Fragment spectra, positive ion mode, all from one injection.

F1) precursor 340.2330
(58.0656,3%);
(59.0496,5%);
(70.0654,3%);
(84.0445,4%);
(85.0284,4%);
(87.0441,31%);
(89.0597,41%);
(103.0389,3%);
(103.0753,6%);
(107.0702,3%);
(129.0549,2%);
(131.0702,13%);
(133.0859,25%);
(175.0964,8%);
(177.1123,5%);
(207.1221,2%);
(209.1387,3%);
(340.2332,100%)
Tentative composition C15H34NO7+. Another ion of the same compound would help confirm this. It comes off at 2.5 min.
Peak assignments: 58.0656 C3H8N+; 59.0496 C3H7O+; 70.0654 C4H8N+; 84.0445 C4H6NO+; 85.0284 C4H5O2+; 87.0441 C4H7O2+; 89.0597 C4H9O2+; 103.0389 C4H7O3+; 103.0753 C5H11O2+; 107.0702 C4H11O3+; 129.0549 C6H9O3+; 131.0702 C6H11O3+; 175.0964 C8H15O4+; 177.1123 C8H17O4+; 207.1221 C9H19O5+; 209.1387 C9H21O5+; 340.2332 C15H34NO7+ precursor

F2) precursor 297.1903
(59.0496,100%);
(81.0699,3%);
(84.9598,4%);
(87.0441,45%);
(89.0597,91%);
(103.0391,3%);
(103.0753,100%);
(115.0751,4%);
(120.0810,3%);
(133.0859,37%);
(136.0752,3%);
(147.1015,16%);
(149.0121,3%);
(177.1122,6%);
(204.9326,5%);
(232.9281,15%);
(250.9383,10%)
[M+H]+ of C13H28O7, probably hexaethylene glycol monomethyl ether, COCCOCCOCCOCCOCCOCCO. It comes off at 2.4 min.
Structure candidates for C13H28O7 [M+H]+, most likely first: hexaethylene glycol monomethyl ether, COCCOCCOCCOCCOCCOCCO, p=0.72; not listed, p=0.28
Peak assignments: 59.0496 C3H7O+; 87.0441 C4H7O2+; 89.0597 C4H9O2+; 103.0753 C5H11O2+; 115.0751 C6H11O2+; 147.1015 C7H15O3+; 177.1122 C8H17O4+

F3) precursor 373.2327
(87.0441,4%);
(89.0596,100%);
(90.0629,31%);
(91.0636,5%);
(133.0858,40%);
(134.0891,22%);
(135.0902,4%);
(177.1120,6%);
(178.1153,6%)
Small ions: 89.0596 C4H9O2+. No formula scored well. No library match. It comes off at 2.4 min.

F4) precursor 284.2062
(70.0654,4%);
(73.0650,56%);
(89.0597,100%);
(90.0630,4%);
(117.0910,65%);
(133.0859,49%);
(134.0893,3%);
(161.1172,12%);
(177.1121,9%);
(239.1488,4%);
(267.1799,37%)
[M+NH4]+ of C12H26O6; best candidate, uncertain: 3,6,9,12,15-Pentaoxaheptadecan-1-ol, CCOCCOCCOCCOCCOCCO. Class: Organooxygen compounds. It comes off at 2.5 min.
Structure candidates for C12H26O6 [M+NH4]+, most likely first: 3,6,9,12,15-Pentaoxaheptadecan-1-ol, CCOCCOCCOCCOCCOCCO, p=0.62; not listed, p=0.38
Peak assignments: 73.0650 C4H9O+; 89.0597 C4H9O2+; 117.0910 C6H13O2+; 267.1799 C12H27O6+

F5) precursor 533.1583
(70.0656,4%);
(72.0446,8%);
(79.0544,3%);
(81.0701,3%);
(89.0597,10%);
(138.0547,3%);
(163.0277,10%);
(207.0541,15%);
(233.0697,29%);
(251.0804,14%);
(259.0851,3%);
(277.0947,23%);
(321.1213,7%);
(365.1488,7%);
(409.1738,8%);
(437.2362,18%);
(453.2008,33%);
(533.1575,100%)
Precursor loses SO3 to 453.2008. Small ions: 89.0597 C4H9O2+, 81.0701 C6H9+, 79.0544 C6H7+, 72.0446 C3H6NO+, 70.0656 C4H8N+. No formula scored well. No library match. It comes off at 2.4 min.

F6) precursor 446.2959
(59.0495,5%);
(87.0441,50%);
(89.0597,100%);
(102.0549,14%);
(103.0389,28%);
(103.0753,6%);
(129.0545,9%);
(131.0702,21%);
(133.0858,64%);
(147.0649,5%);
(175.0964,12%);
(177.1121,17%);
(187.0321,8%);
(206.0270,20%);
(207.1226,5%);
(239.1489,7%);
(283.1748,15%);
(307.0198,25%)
Likely formula C19H40O10 ([M+NH4]+, ion C19H44NO10+). Class: Organooxygen compounds. It comes off at 2.5 min.
Structure candidates for C19H40O10 [M+NH4]+, most likely first: nonaethylene glycol monomethyl ether, COCCOCCOCCOCCOCCOCCOCCOCCOCCO, p=0.30; CC(O)COCCOCCOCCOCCOCCOCCOCCOCCO, p=0.03; not listed, p=0.67
Peak assignments: 59.0495 C3H7O+; 87.0441 C4H7O2+; 89.0597 C4H9O2+; 103.0389 C4H7O3+; 103.0753 C5H11O2+; 129.0545 C6H9O3+; 131.0702 C6H11O3+; 147.0649 C6H11O4+; 175.0964 C8H15O4+; 177.1121 C8H17O4+; 207.1226 C9H19O5+; 239.1489 C10H23O6+; 283.1748 C12H27O7+

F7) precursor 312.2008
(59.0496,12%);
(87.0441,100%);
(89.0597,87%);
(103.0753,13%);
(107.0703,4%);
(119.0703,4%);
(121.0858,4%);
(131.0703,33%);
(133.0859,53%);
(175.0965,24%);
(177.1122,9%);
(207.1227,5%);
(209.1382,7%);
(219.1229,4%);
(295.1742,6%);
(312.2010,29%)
Likely formula C13H26O7 ([M+NH4]+, ion C13H30NO7+). It comes off at 2.5 min.
Structure candidates for C13H26O7 [M+NH4]+, most likely first: COCCOCCOCCOCCOCCC(=O)OC, p=0.29; OCCOCCOCCOCCOCCOCC1CO1, p=0.04; COCCOCCOCCOCCOCCOCC=O, p=0.04; not listed, p=0.63
Peak assignments: 59.0496 C3H7O+; 87.0441 C4H7O2+; 89.0597 C4H9O2+; 103.0753 C5H11O2+; 107.0703 C4H11O3+; 119.0703 C5H11O3+; 131.0703 C6H11O3+; 177.1122 C8H17O4+; 207.1227 C9H19O5+; 209.1382 C9H21O5+; 295.1742 C13H27O7+; 312.2010 C13H30NO7+ precursor

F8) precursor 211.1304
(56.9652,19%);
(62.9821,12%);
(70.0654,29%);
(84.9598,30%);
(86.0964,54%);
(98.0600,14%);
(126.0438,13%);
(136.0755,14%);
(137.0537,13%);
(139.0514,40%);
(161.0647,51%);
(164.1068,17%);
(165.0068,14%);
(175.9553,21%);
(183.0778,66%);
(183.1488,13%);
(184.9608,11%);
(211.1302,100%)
Small ions: 164.1068 C10H14NO+, 136.0755 C8H10NO+, 86.0964 C5H12N+. No formula scored well. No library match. It comes off at 2.4 min.

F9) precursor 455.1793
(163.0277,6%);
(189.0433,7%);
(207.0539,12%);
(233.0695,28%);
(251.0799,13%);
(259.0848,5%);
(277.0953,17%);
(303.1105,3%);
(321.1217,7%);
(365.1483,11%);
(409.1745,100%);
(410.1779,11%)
Likely metal adduct ion. It comes off at 2.4 min.

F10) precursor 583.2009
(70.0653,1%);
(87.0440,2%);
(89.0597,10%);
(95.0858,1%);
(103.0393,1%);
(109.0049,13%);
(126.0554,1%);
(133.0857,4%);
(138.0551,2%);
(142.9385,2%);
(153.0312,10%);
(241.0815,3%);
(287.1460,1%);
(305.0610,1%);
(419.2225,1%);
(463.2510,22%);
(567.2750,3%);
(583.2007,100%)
Small ions: 138.0551 C7H8NO2+, 126.0554 C6H8NO2+, 95.0858 C7H11+, 89.0597 C4H9O2+, 87.0440 C4H7O2+, 70.0653 C4H8N+. No formula scored well. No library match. It comes off at 2.5 min.

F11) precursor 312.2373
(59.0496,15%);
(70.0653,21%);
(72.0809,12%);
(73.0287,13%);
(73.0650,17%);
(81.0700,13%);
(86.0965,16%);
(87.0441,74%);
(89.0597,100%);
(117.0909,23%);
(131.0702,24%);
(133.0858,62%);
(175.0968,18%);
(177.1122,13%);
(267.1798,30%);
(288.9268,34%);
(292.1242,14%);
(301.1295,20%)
Tentative composition C14H34NO6+. The call may need more than this one scan. It comes off at 2.5 min.
Peak assignments: 59.0496 C3H7O+; 73.0287 C3H5O2+; 73.0650 C4H9O+; 81.0700 C6H9+; 87.0441 C4H7O2+; 89.0597 C4H9O2+; 117.0909 C6H13O2+; 131.0702 C6H11O3+; 267.1798 C12H27O6+

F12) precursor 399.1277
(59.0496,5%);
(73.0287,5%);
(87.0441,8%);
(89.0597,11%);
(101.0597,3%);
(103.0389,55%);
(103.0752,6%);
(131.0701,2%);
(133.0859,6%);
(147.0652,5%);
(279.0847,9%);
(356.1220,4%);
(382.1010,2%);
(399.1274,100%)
[M+Na]+ of C17H20N4O6, probably Riboflavin, Cc1cc2nc3c(=O)[nH]c(=O)nc-3n(CC(O)C(O)C(O)CO)c2cc1C. Class: Pteridines and derivatives. Another ion of the same compound would help confirm this. It comes off at 2.5 min.
Peak assignments: 59.0496 C3H7O+; 73.0287 C3H5O2+; 87.0441 C4H7O2+; 89.0597 C4H9O2+; 101.0597 C5H9O2+; 103.0389 C4H7O3+; 103.0752 C5H11O2+; 147.0652 C6H11O4+; 356.1220 C16H19N3NaO5+; 382.1010 C17H17N3NaO6+; 399.1274 C17H20N4NaO6+ precursor

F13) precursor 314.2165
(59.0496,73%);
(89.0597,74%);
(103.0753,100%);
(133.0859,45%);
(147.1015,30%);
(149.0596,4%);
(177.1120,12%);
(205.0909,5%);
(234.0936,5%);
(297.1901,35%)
[M+NH4]+ of C13H28O7, probably hexaethylene glycol monomethyl ether, COCCOCCOCCOCCOCCOCCO. It comes off at 2.4 min.
Structure candidates for C13H28O7 [M+NH4]+, most likely first: hexaethylene glycol monomethyl ether, COCCOCCOCCOCCOCCOCCO, p=0.78; not listed, p=0.22
Peak assignments: 59.0496 C3H7O+; 89.0597 C4H9O2+; 103.0753 C5H11O2+; 147.1015 C7H15O3+; 297.1901 C13H29O7+

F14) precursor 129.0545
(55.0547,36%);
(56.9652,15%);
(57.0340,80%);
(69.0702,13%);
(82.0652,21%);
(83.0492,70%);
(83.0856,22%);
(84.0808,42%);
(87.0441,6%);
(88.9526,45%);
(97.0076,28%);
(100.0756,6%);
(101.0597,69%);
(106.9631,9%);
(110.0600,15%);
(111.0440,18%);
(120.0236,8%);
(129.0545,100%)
Precursor loses H2O to 111.0440, CO to 101.0597, CH2O2 to 83.0492, C2H2O3 to 55.0547. Small ions: 111.0440 C6H7O2+, 101.0597 C5H9O2+, 87.0441 C4H7O2+, 83.0492 C5H7O+, 69.0702 C5H9+, 57.0340 C3H5O+, 55.0547 C4H7+. No formula scored well. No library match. It comes off at 2.5 min.

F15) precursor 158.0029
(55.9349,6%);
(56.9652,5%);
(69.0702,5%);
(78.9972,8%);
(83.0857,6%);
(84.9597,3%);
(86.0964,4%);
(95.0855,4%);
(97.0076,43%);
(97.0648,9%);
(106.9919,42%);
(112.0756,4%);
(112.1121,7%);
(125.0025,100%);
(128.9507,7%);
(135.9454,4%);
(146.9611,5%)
No formula scored well. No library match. It comes off at 2.4 min.

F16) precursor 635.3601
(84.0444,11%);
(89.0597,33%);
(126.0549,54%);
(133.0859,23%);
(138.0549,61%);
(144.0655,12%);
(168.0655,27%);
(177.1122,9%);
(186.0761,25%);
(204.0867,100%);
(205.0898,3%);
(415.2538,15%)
Likely formula C26H51NO15 ([M+NH4]+, ion C26H55N2O15+). Class: Organooxygen compounds. It comes off at 2.5 min.
Structure candidates for C26H51NO15 [M+NH4]+, most likely first: CC(=O)NC1C(OCCOCCOCCOCCOCCOCCOCCOCCOCCO)OC(CO)C(O)C1O (in silico), p=0.17; not listed, p=0.83
Peak assignments: 84.0444 C4H6NO+; 89.0597 C4H9O2+; 126.0549 C6H8NO2+; 138.0549 C7H8NO2+; 144.0655 C6H10NO3+; 168.0655 C8H10NO3+; 177.1122 C8H17O4+; 186.0761 C8H12NO4+; 204.0867 C8H14NO5+; 415.2538 C18H39O10+

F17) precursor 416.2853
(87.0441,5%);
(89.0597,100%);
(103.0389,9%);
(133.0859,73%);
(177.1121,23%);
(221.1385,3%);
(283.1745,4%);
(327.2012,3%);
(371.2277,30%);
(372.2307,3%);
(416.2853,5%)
Likely formula C18H38O9 ([M+NH4]+, ion C18H42NO9+). It comes off at 2.4 min.
Structure candidates for C18H38O9 [M+NH4]+, most likely first: 3,6,9,12,15,18,21,24-octaoxahexacosan-1-ol, CCOCCOCCOCCOCCOCCOCCOCCOCCO, p=0.41; not listed, p=0.59
Peak assignments: 87.0441 C4H7O2+; 89.0597 C4H9O2+; 103.0389 C4H7O3+; 177.1121 C8H17O4+; 371.2277 C16H35O9+; 416.2853 C18H42NO9+ precursor

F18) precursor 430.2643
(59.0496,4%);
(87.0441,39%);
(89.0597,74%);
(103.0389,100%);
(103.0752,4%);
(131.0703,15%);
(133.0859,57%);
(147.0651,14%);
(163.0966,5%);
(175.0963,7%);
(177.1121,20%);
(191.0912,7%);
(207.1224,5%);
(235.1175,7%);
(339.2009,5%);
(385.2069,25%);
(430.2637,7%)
[M+NH4]+ of C18H36O10; best candidate, uncertain: CCOC(=O)COCCOCCOCCOCCOCCOCCOCCO. Class: Carboxylic acids and derivatives. It comes off at 2.5 min.
Structure candidates for C18H36O10 [M+NH4]+, most likely first: CCOC(=O)COCCOCCOCCOCCOCCOCCOCCO, p=0.69; COC(=O)CCOCCOCCOCCOCCOCCOCCOCCO, p=0.05; not listed, p=0.26
Peak assignments: 59.0496 C3H7O+; 87.0441 C4H7O2+; 89.0597 C4H9O2+; 103.0389 C4H7O3+; 103.0752 C5H11O2+; 131.0703 C6H11O3+; 147.0651 C6H11O4+; 163.0966 C7H15O4+; 175.0963 C8H15O4+; 177.1121 C8H17O4+; 191.0912 C8H15O5+; 207.1224 C9H19O5+; 235.1175 C10H19O6+; 339.2009 C15H31O8+; 385.2069 C16H33O10+; 430.2637 C18H40NO10+ precursor

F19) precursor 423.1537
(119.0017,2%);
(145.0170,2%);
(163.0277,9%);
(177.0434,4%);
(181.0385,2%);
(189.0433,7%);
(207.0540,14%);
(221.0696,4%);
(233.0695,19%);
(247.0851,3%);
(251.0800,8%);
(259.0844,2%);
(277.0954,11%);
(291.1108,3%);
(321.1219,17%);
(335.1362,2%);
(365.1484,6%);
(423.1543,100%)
Likely metal adduct ion. It comes off at 2.4 min.

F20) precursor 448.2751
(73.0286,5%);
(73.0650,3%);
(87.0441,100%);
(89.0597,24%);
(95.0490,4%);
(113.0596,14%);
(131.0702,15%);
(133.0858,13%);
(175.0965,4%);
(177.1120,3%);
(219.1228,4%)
Tentative composition C18H42NO11+. It comes off at 2.5 min.
Peak assignments: 73.0286 C3H5O2+; 87.0441 C4H7O2+; 89.0597 C4H9O2+; 95.0490 C6H7O+; 113.0596 C6H9O2+; 131.0702 C6H11O3+; 175.0965 C8H15O4+; 219.1228 C10H19O5+

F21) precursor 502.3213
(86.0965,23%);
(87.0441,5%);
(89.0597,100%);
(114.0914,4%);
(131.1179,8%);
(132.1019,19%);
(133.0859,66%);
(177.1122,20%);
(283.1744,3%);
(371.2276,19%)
Tentative composition C22H48NO11+. A better scan would help confirm this. It comes off at 2.4 min.
Peak assignments: 87.0441 C4H7O2+; 89.0597 C4H9O2+; 177.1122 C8H17O4+; 371.2276 C16H35O9+

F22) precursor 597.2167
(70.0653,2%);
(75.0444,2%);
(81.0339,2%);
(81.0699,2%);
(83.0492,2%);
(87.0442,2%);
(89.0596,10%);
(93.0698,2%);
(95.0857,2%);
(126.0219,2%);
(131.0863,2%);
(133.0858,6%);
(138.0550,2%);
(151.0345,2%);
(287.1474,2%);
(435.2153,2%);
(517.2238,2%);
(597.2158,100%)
Small ions: 138.0550 C7H8NO2+, 95.0857 C7H11+, 93.0698 C7H9+, 89.0596 C4H9O2+, 87.0442 C4H7O2+, 83.0492 C5H7O+, 81.0699 C6H9+, 81.0339 C5H5O+, 75.0444 C3H7O2+, 70.0653 C4H8N+. No formula scored well. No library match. It comes off at 2.5 min.

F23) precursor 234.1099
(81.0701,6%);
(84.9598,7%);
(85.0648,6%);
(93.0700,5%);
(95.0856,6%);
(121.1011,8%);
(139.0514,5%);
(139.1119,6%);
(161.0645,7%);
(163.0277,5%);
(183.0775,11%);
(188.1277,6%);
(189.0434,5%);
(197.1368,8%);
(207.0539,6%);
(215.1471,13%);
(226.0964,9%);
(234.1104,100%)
Tentative composition C11H17NNaO3+. Another ion of the same compound would help confirm this. It comes off at 2.5 min.

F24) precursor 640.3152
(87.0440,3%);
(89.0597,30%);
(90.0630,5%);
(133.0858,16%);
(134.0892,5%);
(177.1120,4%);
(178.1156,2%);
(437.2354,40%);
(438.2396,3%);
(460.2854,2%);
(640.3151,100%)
Likely formula C26H51NO15 ([M+Na]+, ion C26H51NNaO15+). Another ion of the same compound would help confirm this. It comes off at 2.5 min.
Peak assignments: 87.0440 C4H7O2+; 89.0597 C4H9O2+; 177.1120 C8H17O4+; 437.2354 C18H38NaO10+; 640.3151 C26H51NNaO15+ precursor

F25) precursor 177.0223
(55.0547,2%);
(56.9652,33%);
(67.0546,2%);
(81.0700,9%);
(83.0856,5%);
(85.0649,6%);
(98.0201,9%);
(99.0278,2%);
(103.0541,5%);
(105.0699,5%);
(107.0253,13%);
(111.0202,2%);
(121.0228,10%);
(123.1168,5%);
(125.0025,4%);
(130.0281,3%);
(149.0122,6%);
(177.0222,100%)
Small ions: 103.0541 C8H7+, 85.0649 C5H9O+, 81.0700 C6H9+, 67.0546 C5H7+, 55.0547 C4H7+. No formula scored well. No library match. It comes off at 2.3 min.

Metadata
Source: Homo sapiens
MS platform: Q Exactive
Study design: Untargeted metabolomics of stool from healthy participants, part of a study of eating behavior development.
Extract: ethanol-water (9:1)
Method: C18 RP-UHPLC, Q Exactive, positive mode
Clinical group: healthy
Material: stool
Study: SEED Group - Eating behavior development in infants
Tags: Metabolomics
